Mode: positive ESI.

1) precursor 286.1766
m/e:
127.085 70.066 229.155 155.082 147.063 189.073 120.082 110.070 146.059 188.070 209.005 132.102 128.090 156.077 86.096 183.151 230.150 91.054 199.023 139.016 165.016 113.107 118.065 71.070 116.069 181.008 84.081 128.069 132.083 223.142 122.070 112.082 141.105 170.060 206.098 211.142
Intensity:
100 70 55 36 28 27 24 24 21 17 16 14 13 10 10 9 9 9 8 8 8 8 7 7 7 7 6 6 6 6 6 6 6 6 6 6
Tentative composition C13H24N3O4+. Eluted at 65 s.

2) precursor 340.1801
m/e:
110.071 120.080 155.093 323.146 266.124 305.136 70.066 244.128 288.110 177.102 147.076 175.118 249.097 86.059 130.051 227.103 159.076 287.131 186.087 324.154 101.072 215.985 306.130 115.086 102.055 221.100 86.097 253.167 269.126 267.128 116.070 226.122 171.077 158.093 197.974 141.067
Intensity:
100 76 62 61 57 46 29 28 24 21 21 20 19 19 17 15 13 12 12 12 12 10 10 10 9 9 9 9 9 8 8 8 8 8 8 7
Low-mass fragments fit 155.093 C6H11N4O+, 102.055 C4H8NO2+. Eluted at 68 s.

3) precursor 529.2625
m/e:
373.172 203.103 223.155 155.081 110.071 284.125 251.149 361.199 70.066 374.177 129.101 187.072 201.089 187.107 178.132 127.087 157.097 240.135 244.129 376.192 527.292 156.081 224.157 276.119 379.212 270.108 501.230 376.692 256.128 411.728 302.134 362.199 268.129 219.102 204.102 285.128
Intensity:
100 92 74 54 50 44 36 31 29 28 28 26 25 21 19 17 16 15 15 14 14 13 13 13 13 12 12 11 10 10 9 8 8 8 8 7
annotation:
[C15H25N4O7+] [C8H15N2O4+] [C11H19N4O+] [C7H11N2O2+] [C5H8N3+] [C12H18N3O5+] [C11H23O6+] [C17H25N6O3+] [C4H8N+] - - - - - - [C6H11N2O+] [C7H13N2O2+] [C11H18N3O3+] [C10H18N3O4+] - - [C11H10N+] - [C10H18N3O6+] - [C11H16N3O5+] [C20H33N6O9+] - [C9H16N6O3+•] - [C12H20N3O6+] - [C12H18N3O4+] [C13H15O3+] [C12H14NO2+] -
Ion C22H37N6O9+, likely [M+H]+ of C22H36N6O9; structure open. This scan alone may not settle the call. Eluted at 69 s.

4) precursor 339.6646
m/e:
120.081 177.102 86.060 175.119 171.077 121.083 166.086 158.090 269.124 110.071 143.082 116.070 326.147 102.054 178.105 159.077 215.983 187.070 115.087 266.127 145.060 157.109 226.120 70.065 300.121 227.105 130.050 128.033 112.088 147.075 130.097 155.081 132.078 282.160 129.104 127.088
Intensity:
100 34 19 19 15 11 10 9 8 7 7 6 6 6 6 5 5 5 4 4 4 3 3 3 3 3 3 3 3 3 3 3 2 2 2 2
Low-mass fragments fit 120.081 C8H10N+, 116.070 C5H10NO2+, 110.071 C5H8N3+, 86.060 C4H8NO+. Eluted at 74 s.

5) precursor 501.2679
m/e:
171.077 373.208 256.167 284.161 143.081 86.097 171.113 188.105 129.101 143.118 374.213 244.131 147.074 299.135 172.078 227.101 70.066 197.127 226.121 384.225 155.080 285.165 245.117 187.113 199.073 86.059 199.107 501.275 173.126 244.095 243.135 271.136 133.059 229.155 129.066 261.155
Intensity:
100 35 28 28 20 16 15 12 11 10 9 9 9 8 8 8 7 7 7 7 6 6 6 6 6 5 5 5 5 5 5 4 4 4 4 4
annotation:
[C7H11N2O3+] [C16H29N4O6+] - [C13H22N3O4+] [C6H11N2O2+] [C5H12N+] [C8H15N2O2+] - - [C7H15N2O+] - - - [C12H19N4O5+] - - [C4H8N+] - - [C17H30N5O5+] - - [C15H17O3+] [C13H15O+] [C9H7N6+] - - - - - [C12H15N6+] [C6H19N6O6+] - [C11H21N2O3+] [C5H9N2O2+] [C10H21N4O4+]
Ion C21H37N6O8+, likely [M+H]+ of C21H36N6O8; structure open. Eluted at 74 s.

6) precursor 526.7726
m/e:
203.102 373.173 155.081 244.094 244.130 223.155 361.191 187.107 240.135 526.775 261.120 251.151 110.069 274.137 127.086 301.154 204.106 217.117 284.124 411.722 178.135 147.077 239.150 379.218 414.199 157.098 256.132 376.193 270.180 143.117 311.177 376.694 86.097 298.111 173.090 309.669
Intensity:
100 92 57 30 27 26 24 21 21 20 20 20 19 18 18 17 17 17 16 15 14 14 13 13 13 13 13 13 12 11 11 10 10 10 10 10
Low-mass fragments fit 147.077 C5H11N2O3+, 127.086 C6H11N2O+, 86.097 C5H12N+. Eluted at 77 s.

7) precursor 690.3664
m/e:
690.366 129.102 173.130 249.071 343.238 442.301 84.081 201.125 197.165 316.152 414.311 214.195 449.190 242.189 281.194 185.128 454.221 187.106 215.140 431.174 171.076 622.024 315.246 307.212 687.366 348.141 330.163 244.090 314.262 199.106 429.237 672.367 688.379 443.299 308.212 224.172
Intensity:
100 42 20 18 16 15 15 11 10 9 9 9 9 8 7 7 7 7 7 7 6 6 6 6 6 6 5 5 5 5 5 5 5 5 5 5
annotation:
[C29H52N7O12+ (precursor)] [C6H13N2O+] [C8H17N2O2+] [C8H13N2O7+] [C21H31N2O2+] [C20H44NO9+] [C5H10N+] - [C11H21N2O+] [C14H18N7O2+] [C25H40N3O2+] - [C19H31NO11+•] - - [C9H17N2O2+] - - - [C12H27N6O11+] [C7H11N2O3+] - - - - - [C9H24N5O8+] - - [C7H13N5O2+•] [C21H35NO8+•] - - - [C20H26N3+] [C7H22N5O3+]
Ion C29H52N7O12+, likely [M+H]+ of C29H51N7O12; structure open. This scan alone may not settle the call. Eluted at 83 s.

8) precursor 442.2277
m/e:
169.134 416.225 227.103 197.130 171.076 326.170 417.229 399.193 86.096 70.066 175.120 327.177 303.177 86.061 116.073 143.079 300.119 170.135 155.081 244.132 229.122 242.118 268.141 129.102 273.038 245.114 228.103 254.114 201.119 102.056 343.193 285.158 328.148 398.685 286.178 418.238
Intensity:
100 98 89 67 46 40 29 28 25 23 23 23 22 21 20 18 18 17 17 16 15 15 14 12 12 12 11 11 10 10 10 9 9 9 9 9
Low-mass fragments fit 171.076 C7H11N2O3+, 129.102 C6H13N2O+, 86.096 C5H12N+. Eluted at 84 s.

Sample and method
Organism: Bifidobacterium longum subsp. infantis
Acquired on: impact HD
Strain: ATCC 15697
Medium: diluted BHI
Treatment: reference chemical compound mix
Extract: methanol-water (1:1)
Setting: anaerobic
Time: 48 h
Material: bacterial culture
Data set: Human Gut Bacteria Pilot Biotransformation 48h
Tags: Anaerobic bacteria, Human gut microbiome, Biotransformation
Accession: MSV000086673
